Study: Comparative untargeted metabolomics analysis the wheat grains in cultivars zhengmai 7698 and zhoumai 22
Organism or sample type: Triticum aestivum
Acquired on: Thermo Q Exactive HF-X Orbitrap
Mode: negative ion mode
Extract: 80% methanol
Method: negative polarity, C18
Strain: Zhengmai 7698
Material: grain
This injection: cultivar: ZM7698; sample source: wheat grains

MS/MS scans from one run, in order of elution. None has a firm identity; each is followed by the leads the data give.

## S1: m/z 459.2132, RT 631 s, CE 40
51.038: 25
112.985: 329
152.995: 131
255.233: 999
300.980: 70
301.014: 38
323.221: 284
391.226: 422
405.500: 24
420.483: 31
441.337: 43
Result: Ion formula probably C20H37NaO8P-. This ion alone may not settle the call. The spectrum may be mixed.

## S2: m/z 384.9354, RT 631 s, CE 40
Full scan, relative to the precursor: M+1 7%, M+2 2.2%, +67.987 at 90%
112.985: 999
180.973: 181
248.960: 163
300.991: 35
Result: Likely salt cluster ion: C6O6F9Na2-.

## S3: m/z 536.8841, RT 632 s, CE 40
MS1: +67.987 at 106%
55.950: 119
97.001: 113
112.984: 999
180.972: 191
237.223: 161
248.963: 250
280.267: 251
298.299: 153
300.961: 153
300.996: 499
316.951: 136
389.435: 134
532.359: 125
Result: Likely inorganic or metal-containing ion.

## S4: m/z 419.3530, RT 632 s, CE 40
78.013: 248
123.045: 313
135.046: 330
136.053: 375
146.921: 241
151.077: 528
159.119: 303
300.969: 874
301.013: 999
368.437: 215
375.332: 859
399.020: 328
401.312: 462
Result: Ion formula C27H47O3-; adduct and structure open. A better scan would help confirm this. The spectrum may be mixed.

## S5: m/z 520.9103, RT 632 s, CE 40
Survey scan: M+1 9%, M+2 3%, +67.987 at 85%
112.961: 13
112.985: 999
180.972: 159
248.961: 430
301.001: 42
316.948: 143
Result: Likely inorganic or metal-containing ion.

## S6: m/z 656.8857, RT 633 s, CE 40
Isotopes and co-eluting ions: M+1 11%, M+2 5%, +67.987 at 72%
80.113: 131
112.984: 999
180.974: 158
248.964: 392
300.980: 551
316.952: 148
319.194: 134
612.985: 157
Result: Likely inorganic or metal-containing ion.

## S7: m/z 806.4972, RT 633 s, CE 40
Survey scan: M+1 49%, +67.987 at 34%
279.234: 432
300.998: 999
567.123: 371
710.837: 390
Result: Ion formula probably C42H74NNaO10P-. This ion alone may not settle the call.

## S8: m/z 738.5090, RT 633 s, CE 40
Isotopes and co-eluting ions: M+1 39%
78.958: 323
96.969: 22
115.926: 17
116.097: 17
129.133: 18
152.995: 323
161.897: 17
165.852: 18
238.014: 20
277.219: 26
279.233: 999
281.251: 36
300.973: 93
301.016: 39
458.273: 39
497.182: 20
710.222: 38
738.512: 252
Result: Ion formula probably C39H74NNaO8P-. This ion alone may not settle the call.

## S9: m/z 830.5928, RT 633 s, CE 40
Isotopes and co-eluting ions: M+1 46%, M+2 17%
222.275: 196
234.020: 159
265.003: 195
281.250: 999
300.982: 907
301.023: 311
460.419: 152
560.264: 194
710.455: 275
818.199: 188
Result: Ion formula probably C45H85NO10P-.

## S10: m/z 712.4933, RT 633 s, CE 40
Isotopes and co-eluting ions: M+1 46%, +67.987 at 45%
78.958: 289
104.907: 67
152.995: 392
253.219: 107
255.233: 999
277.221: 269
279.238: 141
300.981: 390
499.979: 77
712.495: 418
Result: Ion formula probably C39H71NO8P-.

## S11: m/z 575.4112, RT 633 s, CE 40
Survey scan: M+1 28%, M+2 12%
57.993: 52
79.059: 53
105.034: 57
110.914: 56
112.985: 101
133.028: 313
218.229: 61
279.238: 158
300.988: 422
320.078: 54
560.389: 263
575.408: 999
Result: Ion formula probably C38H55O4-. A better scan would help confirm this.

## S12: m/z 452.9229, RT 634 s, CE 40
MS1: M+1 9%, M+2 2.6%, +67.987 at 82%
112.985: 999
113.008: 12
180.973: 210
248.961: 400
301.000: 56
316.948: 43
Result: Likely inorganic or metal-containing ion.

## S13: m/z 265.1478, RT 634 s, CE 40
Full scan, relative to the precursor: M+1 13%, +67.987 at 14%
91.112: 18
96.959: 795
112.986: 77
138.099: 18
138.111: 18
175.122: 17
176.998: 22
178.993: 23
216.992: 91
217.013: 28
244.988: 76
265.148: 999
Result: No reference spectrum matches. Ranked ion formulas (unconfirmed): C12H25O4S-, score 0.19.

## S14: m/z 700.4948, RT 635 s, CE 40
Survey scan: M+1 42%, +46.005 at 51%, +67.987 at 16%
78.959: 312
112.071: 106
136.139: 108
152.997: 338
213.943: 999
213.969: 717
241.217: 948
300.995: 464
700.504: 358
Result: Ion formula probably C38H71NO8P-. A better scan would help confirm this.

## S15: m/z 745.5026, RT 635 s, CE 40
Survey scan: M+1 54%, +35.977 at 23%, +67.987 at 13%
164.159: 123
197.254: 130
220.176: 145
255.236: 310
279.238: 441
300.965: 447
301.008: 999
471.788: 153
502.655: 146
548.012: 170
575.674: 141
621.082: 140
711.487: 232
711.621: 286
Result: Ion formula C40H74O10P-; adduct and structure open. A better scan would help confirm this. Much of the strong signal is not assigned to this ion.

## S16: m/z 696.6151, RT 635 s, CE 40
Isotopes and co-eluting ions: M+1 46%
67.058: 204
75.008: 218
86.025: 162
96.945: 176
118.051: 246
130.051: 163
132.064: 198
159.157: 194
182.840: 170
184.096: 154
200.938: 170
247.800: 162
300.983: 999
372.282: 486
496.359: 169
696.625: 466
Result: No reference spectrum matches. No formula scored well.

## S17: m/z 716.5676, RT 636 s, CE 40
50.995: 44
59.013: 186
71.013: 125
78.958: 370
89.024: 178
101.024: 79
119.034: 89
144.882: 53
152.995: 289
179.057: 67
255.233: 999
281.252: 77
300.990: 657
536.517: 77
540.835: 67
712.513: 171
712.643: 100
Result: Ion formula probably C40H78NO9-. The spectrum may be mixed.

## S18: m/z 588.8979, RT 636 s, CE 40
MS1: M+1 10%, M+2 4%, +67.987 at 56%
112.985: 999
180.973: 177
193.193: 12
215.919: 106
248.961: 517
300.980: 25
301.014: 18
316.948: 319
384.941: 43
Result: Likely inorganic or metal-containing ion.

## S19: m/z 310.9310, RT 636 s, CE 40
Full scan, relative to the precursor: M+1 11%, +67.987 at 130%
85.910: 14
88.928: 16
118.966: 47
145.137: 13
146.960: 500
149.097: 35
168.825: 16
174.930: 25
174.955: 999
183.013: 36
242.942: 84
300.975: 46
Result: Likely inorganic or metal-containing ion.

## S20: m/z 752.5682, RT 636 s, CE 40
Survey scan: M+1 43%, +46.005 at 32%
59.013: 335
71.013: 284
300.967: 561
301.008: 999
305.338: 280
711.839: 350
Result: Ion formula probably C43H78NO9-. A better scan would help confirm this. Much of the strong signal is not assigned to this ion.

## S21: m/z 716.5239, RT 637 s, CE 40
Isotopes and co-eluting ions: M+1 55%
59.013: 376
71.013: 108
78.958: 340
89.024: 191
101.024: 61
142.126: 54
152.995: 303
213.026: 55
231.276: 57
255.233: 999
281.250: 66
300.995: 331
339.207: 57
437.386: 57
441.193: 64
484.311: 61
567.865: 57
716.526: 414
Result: Ion formula probably C39H75NO8P-.

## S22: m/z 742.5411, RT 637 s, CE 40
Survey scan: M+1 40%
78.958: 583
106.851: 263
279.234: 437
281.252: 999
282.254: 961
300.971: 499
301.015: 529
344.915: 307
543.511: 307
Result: Ion formula probably C41H77NO8P-.

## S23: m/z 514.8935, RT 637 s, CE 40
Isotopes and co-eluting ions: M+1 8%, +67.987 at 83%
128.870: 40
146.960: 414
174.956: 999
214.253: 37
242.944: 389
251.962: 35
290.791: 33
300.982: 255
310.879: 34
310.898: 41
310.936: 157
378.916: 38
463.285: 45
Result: Likely inorganic or metal-containing ion. A better scan would help confirm this.

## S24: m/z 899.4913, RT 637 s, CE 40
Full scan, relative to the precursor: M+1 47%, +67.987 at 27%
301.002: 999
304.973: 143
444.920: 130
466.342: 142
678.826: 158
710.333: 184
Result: Tentatively the lipid PI 34:3 (C43H77O13P, [M-H+HCOONa]-). This ion alone may not settle the call.

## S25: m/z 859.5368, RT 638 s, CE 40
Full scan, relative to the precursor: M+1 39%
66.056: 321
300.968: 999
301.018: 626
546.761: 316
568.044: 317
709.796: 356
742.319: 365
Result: Ion formula C45H80O13P-; adduct and structure open. A better scan would help confirm this. Much of the strong signal is not assigned to this ion.
